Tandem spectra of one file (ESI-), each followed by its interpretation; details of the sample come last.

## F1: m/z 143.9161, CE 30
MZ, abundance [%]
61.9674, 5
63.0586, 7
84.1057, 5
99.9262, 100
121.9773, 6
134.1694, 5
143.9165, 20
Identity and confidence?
Reads as inorganic or metal-containing ion. Eluted at 1.8 min.

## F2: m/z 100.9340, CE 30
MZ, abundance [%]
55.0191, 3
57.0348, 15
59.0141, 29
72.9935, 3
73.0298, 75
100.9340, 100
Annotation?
Formula: undetermined. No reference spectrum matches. The spectrum may be mixed. Eluted at 1.8 min.

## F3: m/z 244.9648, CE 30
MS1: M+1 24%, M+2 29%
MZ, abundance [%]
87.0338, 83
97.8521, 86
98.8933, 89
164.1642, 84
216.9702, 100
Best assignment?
Reads as inorganic or metal-containing ion. Eluted at 1.9 min.

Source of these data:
Acquired on: Thermo Orbitrap Exploris 120
Sample: material: sterilized milk culture; strain: isolate BR2; group: thermophile; treatment: thermophilic isolate inoculated, 55 C for 48 hours; method: negative ion mode; chromatography: Reversed phase; ACQUITY UPLC HSS T3 (150 x 2.1mm,1.8um)
Study: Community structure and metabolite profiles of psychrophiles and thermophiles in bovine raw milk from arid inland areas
